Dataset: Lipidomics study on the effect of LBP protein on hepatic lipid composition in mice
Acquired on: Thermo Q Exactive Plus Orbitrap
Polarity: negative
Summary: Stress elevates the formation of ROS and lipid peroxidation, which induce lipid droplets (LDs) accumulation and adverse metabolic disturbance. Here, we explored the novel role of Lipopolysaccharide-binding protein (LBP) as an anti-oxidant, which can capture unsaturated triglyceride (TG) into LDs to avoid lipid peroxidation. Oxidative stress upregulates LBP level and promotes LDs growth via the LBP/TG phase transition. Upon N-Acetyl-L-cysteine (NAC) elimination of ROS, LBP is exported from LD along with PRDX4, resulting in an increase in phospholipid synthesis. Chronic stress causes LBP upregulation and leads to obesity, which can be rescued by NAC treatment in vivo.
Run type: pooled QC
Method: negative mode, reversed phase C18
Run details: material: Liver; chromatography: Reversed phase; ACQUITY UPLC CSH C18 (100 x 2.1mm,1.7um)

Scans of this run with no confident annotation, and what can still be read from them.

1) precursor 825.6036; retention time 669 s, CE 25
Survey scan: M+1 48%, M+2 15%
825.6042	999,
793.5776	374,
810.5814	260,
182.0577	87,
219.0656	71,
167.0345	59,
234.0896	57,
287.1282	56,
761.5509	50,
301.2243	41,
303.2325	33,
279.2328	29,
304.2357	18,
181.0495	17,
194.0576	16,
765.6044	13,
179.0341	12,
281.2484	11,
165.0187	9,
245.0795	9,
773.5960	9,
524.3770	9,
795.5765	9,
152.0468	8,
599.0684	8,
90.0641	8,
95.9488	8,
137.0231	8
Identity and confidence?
Losses from the precursor: CH4O to 793.5776.

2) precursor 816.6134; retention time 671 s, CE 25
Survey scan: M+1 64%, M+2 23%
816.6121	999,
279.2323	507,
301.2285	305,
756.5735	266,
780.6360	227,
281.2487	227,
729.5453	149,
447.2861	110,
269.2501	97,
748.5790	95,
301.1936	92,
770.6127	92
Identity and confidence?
Best ion formula, uncertain: C45H87NO9P-.

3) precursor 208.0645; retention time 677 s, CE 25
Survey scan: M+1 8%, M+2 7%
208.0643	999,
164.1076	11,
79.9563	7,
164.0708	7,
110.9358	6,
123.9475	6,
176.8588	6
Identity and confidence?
Best ion formula, uncertain: C7H14NO4S-. This scan alone may not settle the call.

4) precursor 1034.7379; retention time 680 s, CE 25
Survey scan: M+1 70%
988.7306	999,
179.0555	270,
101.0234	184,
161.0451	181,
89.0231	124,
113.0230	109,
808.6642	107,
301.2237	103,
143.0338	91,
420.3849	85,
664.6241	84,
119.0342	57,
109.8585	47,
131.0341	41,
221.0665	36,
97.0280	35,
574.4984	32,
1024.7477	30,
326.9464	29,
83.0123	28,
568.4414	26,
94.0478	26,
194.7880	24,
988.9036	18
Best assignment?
Losses from the precursor: CH2O2 to 988.7306.

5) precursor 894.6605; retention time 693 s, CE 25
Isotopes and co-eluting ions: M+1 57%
303.2326	999 (C20H31O2-),
834.6391	692 (C49H89NO7P-),
112.9843	133,
548.4067	133 (C29H59NO6P-),
259.2418	50,
530.3989	40 (C29H57NO5P-),
229.8455	38,
110.9345	26,
210.1491	22
Annotation?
Ion C51H93NO9P-, likely [M+HCOO]- of C50H92NO7P; structure open. Likely class: Glycerophospholipids. Estimated probability 0.89.

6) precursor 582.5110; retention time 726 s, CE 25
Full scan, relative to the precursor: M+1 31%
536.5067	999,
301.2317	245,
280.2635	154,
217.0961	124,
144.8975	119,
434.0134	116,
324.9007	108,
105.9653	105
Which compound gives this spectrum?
Composition C35H68NO5-; not identified further.

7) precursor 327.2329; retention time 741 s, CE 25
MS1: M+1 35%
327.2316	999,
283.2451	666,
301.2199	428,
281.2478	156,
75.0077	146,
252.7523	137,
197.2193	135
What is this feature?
Best ion formula, uncertain: C22H31O2-. This scan alone may not settle the call.

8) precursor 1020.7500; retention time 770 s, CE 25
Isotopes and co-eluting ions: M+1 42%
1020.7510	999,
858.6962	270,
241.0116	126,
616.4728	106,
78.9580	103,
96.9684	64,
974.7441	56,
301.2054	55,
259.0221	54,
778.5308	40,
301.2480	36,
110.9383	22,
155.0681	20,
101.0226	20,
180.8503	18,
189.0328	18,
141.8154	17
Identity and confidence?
Losses from the precursor: CH2O2 to 974.7441, C6H10O5 to 858.6962.

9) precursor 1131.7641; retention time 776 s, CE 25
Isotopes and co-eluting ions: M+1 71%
327.2327	999 (C22H31O2-),
112.9847	420,
1131.7571	344 (precursor),
283.2429	257 (C21H31-),
301.2291	218,
180.9723	177,
248.9598	161,
286.0959	82,
1062.9639	75,
132.0673	67,
121.8532	63
What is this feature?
Best ion formula, uncertain: C68H108O11P-. Estimated probability 0.65.

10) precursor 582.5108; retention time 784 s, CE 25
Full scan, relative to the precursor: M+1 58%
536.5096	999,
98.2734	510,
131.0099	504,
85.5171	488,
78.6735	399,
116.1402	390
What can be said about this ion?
Composition C35H68NO5-; not identified further. Some main peaks are unassigned, so the spectrum may be mixed.

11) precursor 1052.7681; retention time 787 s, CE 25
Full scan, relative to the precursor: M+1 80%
1052.7738	999 (precursor),
327.2328	688 (C22H31O2-),
283.2647	416 (C18H35O2-),
283.2391	209,
402.2408	123 (C20H37NO5P-),
301.2152	82,
742.5435	79 (C49H75O3P-•),
256.0132	61,
1012.0828	61,
77.0056	58,
147.9855	57
What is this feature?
[M-H]- of C63H108NO9P; a weak lead is CCC=CCC=CCC=CCC=CCC=CCC=CCCC(=O)OCC(COP(=O)(O)OCCNC(=O)CCCCCCCC=CCC=CCCCCC)OC(=O)CCCCCCCCCCCCCCCCC or something close to it. Likely class: Glycerophospholipids. Estimated probability 0.51.
Structure candidates for C63H108NO9P [M-H]-, most likely first: 25% CCC=CCC=CCC=CCC=CCC=CCC=CCCC(=O)OC(COC(=O)CCCCCCCCCCCCCCCCC)COP(=O)(O)OCCNC(=O)CCCCCCCC=CCC=CCCCCC | 18% CCC=CCC=CCC=CCC=CCC=CCC=CCCC(=O)OCC(COP(=O)(O)OCCNC(=O)CCCCCCCC=CCC=CCCCCC)OC(=O)CCCCCCCCCCCCCCCCC | 5% CCC=CCC=CCC=CCC=CCC=CCC=CCCC(=O)OCC(COP(=O)(O)OCCNC(=O)CCCCCCCCCCCCC)OC(=O)CCCCCCCCCCCC=CCC=CCCCCC | 3% CCC=CCC=CCC=CCC=CCC=CCC=CCCC(=O)OCC(COP(=O)(O)OCCNC(=O)CCCCCCCCCCCCCCC)OC(=O)CCCCCCCCCC=CCC=CCCCCC | 49% something else

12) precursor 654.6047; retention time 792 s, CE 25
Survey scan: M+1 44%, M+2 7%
608.5992	999 (C39H78NO3-),
301.2221	125,
350.3427	68 (C23H44NO-),
568.1083	48,
168.0547	38,
523.6223	37,
523.8574	37,
265.0336	33,
250.8012	33
Identity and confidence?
Composition C40H80NO5-; not identified further. Likely class: Sphingolipids. This scan alone may not settle the call. Estimated probability 0.98.

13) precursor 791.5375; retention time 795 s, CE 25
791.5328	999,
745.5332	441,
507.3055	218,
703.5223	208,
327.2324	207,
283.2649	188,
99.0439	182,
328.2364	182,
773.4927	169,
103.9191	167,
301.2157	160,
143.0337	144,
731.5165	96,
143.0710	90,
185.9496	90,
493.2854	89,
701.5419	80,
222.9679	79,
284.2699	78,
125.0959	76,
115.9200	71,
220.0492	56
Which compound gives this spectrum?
Losses from the precursor: C2H4O2 to 731.5165.

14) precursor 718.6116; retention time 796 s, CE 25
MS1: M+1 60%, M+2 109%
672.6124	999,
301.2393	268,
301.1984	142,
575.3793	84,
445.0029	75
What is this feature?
Tentative formulas, best first: C41H85NO6P-, score 0.30.

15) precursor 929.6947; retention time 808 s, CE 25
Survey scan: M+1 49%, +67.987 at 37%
112.9846	999 (C2H2NaO4-),
801.6852	222 (C46H94N2O6P-),
301.2236	52,
230.1320	38
What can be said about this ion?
Best ion formula, uncertain: C49H99N2NaO10P-. Another ion of the same compound would help confirm this. Estimated probability 0.55.

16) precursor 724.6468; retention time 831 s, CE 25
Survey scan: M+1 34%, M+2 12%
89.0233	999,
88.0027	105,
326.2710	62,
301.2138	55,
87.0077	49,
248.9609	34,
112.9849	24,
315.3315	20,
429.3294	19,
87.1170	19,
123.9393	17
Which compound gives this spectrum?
Best ion formula, uncertain: C44H86NO6-. Another ion of the same compound would help confirm this.
